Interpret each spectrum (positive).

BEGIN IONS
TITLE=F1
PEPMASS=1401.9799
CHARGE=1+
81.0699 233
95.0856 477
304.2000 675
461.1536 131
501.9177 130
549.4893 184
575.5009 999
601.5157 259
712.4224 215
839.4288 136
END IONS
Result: By mass alone: 95.0856 C7H11+, 81.0699 C6H9+. Formula: undetermined. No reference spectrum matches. Elutes at 9.5 min. Energy setting: 30.

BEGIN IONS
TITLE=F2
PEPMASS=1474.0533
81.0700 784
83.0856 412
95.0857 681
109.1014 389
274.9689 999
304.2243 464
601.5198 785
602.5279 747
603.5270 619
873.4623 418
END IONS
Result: By mass alone: 109.1014 C8H13+, 95.0857 C7H11+, 83.0856 C6H11+, 81.0700 C6H9+. Formula: undetermined. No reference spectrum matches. Elutes at 9.6 min. Energy setting: 30.

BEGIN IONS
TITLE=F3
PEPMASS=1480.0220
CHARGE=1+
81.0697 148 C6H9+
95.0857 117 C7H11+
97.1013 96 C7H13+
109.1006 92 C8H13+
256.9590 108 C3H8NaO8P2+
274.9689 999 C3H10NaO9P2+
304.2167 326
603.5348 384
710.8278 87
877.4902 398
END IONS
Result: Ion formula probably C81H150NaO17P2+. Confidence 0.82. Elutes at 10.2 min. Energy setting: 30.

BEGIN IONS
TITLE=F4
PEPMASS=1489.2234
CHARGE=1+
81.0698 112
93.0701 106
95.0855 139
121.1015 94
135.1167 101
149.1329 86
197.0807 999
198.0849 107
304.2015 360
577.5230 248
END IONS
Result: By mass alone: 149.1329 C11H17+, 135.1167 C10H15+, 121.1015 C9H13+, 95.0855 C7H11+, 93.0701 C7H9+, 81.0698 C6H9+. Formula: undetermined. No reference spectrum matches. Elutes at 12.0 min. Energy setting: 30.

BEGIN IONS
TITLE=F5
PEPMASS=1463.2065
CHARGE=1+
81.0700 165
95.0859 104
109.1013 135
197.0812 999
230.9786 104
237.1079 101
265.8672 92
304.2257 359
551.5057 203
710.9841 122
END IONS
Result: By mass alone: 109.1013 C8H13+, 95.0859 C7H11+, 81.0700 C6H9+. Formula: undetermined. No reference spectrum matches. Elutes at 12.0 min. Energy setting: 30.

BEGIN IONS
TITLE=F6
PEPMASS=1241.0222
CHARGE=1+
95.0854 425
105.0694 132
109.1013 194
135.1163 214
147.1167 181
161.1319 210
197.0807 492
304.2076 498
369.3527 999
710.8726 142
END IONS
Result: By mass alone: 161.1319 C12H17+, 147.1167 C11H15+, 135.1163 C10H15+, 109.1013 C8H13+, 105.0694 C8H9+, 95.0854 C7H11+. Formula: undetermined. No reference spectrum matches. Elutes at 12.0 min. Energy setting: 30.

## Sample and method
Organism or sample type: Homo sapiens
Acquired on: Thermo Q Exactive HF hybrid Orbitrap
Study design: Human iPSC-derived cardiomyocytes with HADHA mutation or knockout were compared with wild type after fatty acid supplementation. Untargeted lipidomics was used to study fatty acid oxidation defects and cardiolipin remodeling.
Run details: material: iPSC-derived cardiomyocytes; mass range: highmz; time: 12 days; method: reversed phase C18, positive mode; genotype: HADHA mutant; treatment: fatty acid supplementation
Dataset: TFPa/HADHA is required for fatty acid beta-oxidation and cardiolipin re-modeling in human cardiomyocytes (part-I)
